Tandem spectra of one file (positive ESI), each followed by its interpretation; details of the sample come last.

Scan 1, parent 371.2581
371.2585 100 C24H35O3+ (precursor)
353.2487 8 C24H33O2+ (loss of H2O)
236.1730 4
235.1698 38 C15H23O2+
217.1586 10 C15H21O+
199.1482 8 C15H19+
189.1637 3 C14H21+
177.1279 3 C12H17O+
177.0914 4 C11H13O2+
175.1482 10 C13H19+
175.1123 5 C12H15O+
161.1328 3 C12H17+
161.0963 15 C11H13O+
159.1167 3 C12H15+
149.0967 13 C10H13O+
147.1171 8 C11H15+
145.1011 3 C11H13+
135.1169 10 C10H15+
129.0997 2
121.1011 4 C9H13+
119.0854 3 C9H11+
109.1013 2 C8H13+
107.0855 4 C8H11+
105.0697 3 C8H9+
97.0651 8 C6H9O+
95.0860 7 C7H11+
93.0700 3 C7H9+
81.0701 9 C6H9+
Assignment: [M+H]+ of C24H34O3, probably 3-oxochola-4,6-dien-24-oate, CC(CCC(=O)O)C1CCC2C3C=CC4=CC(=O)CCC4(C)C3CCC12C. Class: Steroids and steroid derivatives. Estimated probability 0.86. Observed at 371 s.
Possible structures for C24H34O3 [M+H]+ (probability): 3-oxochola-4,6-dien-24-oate, CC(CCC(=O)O)C1CCC2C3C=CC4=CC(=O)CCC4(C)C3CCC12C (0.86); not listed (0.14)

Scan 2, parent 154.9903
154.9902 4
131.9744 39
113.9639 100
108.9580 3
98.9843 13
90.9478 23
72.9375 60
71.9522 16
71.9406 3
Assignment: Likely inorganic or metal-containing ion. Estimated probability 0.80. Observed at 374 s.

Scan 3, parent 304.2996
304.2999 100 C21H38N+ (precursor)
213.2416 2
212.2376 30 C14H30N+ (loss of C7H8)
92.0578 2
91.0544 58 C7H7+
58.0657 21 C3H8N+
Assignment: [M]+ of C21H38N; probably Benzododecinium, CCCCCCCCCCCC[N+](C)(C)Cc1ccccc1 or a near isomer. Class: Benzene and substituted derivatives. Estimated probability 0.82. Observed at 370 s.
Possible structures for C21H38N [M]+ (probability): Benzododecinium, CCCCCCCCCCCC[N+](C)(C)Cc1ccccc1 (0.82); not listed (0.18)

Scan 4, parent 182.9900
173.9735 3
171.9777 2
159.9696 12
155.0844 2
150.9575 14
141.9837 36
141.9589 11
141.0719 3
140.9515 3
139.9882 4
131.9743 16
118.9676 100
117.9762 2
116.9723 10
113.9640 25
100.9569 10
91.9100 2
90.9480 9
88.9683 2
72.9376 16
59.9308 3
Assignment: Likely inorganic or metal-containing ion. Estimated probability 0.80. Observed at 373 s.

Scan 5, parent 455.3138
455.3123 100 C27H44NaO4+ (precursor)
205.1239 4
165.0918 22 C10H13O2+
159.1176 3 C12H15+
155.0113 6
147.1171 3 C11H15+
135.1169 3 C10H15+
109.1018 10 C8H13+
107.0859 4 C8H11+
98.9847 3
95.0859 11 C7H11+
81.0705 4 C6H9+
69.0705 3 C5H9+
67.0546 3 C5H7+
55.0551 3 C4H7+
Assignment: Ion formula probably C27H44NaO4+. A better scan would help confirm this. Estimated probability 0.68. Observed at 371 s.

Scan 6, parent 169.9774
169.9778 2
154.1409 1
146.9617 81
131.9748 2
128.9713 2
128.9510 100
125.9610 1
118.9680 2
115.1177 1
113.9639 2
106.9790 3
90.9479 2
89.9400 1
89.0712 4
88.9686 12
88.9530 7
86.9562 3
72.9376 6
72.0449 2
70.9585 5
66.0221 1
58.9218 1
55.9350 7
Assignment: Likely inorganic or metal-containing ion. Estimated probability 0.80. Observed at 372 s.

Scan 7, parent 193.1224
193.1226 100 C12H17O2+ (precursor)
147.1175 6 C11H15+ (loss of CH2O2)
146.9751 2
137.0595 2 C8H9O2+ (loss of C4H8)
135.0443 42 C8H7O2+ (loss of C4H10)
133.1019 2 C10H13+ (loss of C2H4O2)
133.0650 3 C9H9O+ (loss of C3H8O)
129.9792 3
123.0442 7 C7H7O2+ (loss of C5H10)
111.9683 6
109.0650 2
105.0702 2
95.0857 2 C7H11+ (loss of C5H6O2)
91.0545 2
81.0338 2
68.9146 1
58.0657 14
Assignment: C12H17O2+; most likely C12H16O2 as [M+H]+. No structure assigned. Estimated probability 0.84. Observed at 372 s.

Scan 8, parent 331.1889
331.1893 100 C20H27O4+ (precursor)
313.2743 6
313.1805 7 C20H25O3+ (loss of H2O)
290.1592 5
289.1544 28
285.1856 7 C19H25O2+ (loss of CH2O2)
267.1749 6 C19H23O+ (loss of CH2O2 + H2O)
203.1075 9 C13H15O2+
189.1279 4 C13H17O+
149.0966 5 C10H13O+
109.8971 3
95.0859 6 C7H11+
81.0704 6 C6H9+
71.0861 7 C5H11+
64.9780 5
64.9318 3
57.0707 16 C4H9+
Assignment: Ion formula probably C20H27O4+. A better scan would help confirm this. Estimated probability 0.75. Observed at 373 s.

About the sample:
Sample origin: Rattus norvegicus
Acquired on: Q Exactive
Preparation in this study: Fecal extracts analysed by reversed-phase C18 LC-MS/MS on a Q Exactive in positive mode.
Setting: chronic disruption of rhythms
Material: feces
Treatment: prebiotic diet
Title: ONR Primary - Rat - fecal
